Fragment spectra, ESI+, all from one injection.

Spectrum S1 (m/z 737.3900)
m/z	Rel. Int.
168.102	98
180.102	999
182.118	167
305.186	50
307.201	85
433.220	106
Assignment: Tentative composition C43H53N4O7+. Retention 211 s.
Fragment ions: 433.220 C24H33O7+; 307.201 C17H27N2O3+; 305.186 C17H25N2O3+; 182.118 C10H16NO2+; 180.102 C10H14NO2+; 168.102 C9H14NO2+

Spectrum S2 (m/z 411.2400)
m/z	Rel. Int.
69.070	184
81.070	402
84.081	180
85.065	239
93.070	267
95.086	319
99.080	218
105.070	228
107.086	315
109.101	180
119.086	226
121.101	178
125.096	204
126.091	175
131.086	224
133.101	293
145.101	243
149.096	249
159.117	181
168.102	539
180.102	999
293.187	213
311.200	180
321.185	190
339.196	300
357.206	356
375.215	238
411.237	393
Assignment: Small ions: 159.117 C12H15+, 145.101 C11H13+, 131.086 C10H11+, 119.086 C9H11+, 109.101 C8H13+, 107.086 C8H11+, 105.070 C8H9+, 95.086 C7H11+, 93.070 C7H9+, 84.081 C5H10N+, 81.070 C6H9+, 69.070 C5H9+. Possible markers: 84.081 (lysine or pipecolate immonium). Candidate ion formulas, none certain: C23H31N4O3+, score 0.12. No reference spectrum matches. Retention 213 s.

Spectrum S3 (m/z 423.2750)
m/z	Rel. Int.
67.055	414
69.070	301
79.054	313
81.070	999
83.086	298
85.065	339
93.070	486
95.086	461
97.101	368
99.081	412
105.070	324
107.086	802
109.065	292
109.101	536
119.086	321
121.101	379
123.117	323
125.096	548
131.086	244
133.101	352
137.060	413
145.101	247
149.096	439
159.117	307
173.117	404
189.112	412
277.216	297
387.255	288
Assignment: The ion is C24H39O6+. A better scan would help confirm this. Retention 224 s.
Fragment ions: 387.255 C24H35O4+ loss of 2 H2O; 277.216 C18H29O2+; 189.112 C9H17O4+; 173.117 C9H17O3+; 159.117 C12H15+; 149.096 C10H13O+; 145.101 C11H13+; 137.060 C8H9O2+; 131.086 C10H11+; 125.096 C8H13O+; 123.117 C9H15+; 119.086 C9H11+; 109.101 C8H13+; 109.065 C7H9O+; 107.086 C8H11+; 105.070 C8H9+; 99.081 C6H11O+; 97.101 C7H13+; 95.086 C7H11+; 93.070 C7H9+; 85.065 C5H9O+; 83.086 C6H11+; 81.070 C6H9+; 79.054 C6H7+; 69.070 C5H9+; 67.055 C5H7+

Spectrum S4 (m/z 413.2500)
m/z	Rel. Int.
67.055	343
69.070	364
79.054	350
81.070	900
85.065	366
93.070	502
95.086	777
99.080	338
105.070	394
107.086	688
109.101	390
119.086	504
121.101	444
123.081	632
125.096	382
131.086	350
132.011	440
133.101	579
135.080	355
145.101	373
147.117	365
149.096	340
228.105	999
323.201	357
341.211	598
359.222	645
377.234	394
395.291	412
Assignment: Tentative composition C20H38NaO7+. Another ion of the same compound would help confirm this. Retention 224 s.
Fragment ions: 149.096 C10H13O+; 147.117 C11H15+; 145.101 C11H13+; 135.080 C9H11O+; 131.086 C10H11+; 125.096 C8H13O+; 123.081 C8H11O+; 119.086 C9H11+; 109.101 C8H13+; 107.086 C8H11+; 105.070 C8H9+; 99.080 C6H11O+; 95.086 C7H11+; 93.070 C7H9+; 85.065 C5H9O+; 81.070 C6H9+; 79.054 C6H7+; 69.070 C5H9+; 67.055 C5H7+

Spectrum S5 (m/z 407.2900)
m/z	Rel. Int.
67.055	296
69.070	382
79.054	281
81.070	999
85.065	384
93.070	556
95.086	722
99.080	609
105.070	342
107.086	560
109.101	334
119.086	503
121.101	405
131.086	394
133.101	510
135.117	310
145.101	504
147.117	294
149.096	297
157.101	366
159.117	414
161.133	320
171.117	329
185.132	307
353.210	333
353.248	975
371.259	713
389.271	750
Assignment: Small ions: 171.117 C13H15+, 161.133 C12H17+, 159.117 C12H15+, 157.101 C12H13+, 147.117 C11H15+, 145.101 C11H13+, 135.117 C10H15+, 131.086 C10H11+, 119.086 C9H11+, 109.101 C8H13+, 107.086 C8H11+, 105.070 C8H9+, 95.086 C7H11+, 93.070 C7H9+, 81.070 C6H9+, 79.054 C6H7+, 69.070 C5H9+, 67.055 C5H7+. No formula scored well. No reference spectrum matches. Retention 220 s.

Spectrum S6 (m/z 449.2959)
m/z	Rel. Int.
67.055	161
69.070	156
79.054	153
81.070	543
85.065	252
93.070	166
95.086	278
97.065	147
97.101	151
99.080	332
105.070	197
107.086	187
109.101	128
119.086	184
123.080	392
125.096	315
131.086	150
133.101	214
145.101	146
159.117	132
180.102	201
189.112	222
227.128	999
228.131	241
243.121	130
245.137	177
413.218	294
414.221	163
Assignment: Small ions: 159.117 C12H15+, 145.101 C11H13+, 131.086 C10H11+, 119.086 C9H11+, 109.101 C8H13+, 107.086 C8H11+, 105.070 C8H9+, 97.101 C7H13+, 95.086 C7H11+, 93.070 C7H9+, 81.070 C6H9+, 79.054 C6H7+, 69.070 C5H9+, 67.055 C5H7+. No formula scored well. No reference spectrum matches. Retention 227 s.

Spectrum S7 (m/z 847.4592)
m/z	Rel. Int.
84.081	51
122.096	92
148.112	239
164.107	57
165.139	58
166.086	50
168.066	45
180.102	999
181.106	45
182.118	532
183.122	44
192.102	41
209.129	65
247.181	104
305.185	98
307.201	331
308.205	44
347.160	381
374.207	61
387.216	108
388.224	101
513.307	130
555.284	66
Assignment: Small ions: 165.139 C10H17N2+, 148.112 C10H14N+, 122.096 C8H12N+, 84.081 C5H10N+. No formula scored well. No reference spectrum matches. Retention 209 s.

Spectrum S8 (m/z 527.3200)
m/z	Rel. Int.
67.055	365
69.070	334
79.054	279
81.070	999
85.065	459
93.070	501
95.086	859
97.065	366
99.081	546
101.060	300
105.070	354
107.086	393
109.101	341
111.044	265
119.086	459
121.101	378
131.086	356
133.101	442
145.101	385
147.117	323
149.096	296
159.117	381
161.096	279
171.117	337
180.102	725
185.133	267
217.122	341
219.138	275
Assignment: Small ions: 171.117 C13H15+, 159.117 C12H15+, 147.117 C11H15+, 145.101 C11H13+, 131.086 C10H11+, 119.086 C9H11+, 109.101 C8H13+, 107.086 C8H11+, 105.070 C8H9+, 95.086 C7H11+, 93.070 C7H9+, 81.070 C6H9+, 79.054 C6H7+, 69.070 C5H9+, 67.055 C5H7+. No formula scored well. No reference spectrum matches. Retention 227 s.

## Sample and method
Acquired on: Q Exactive
Run details: run type: blank; method: C18 positive ESI, Q Exactive
Project: Amerindians UrbanizationGradient
Keywords: feces, urine, skin, urban
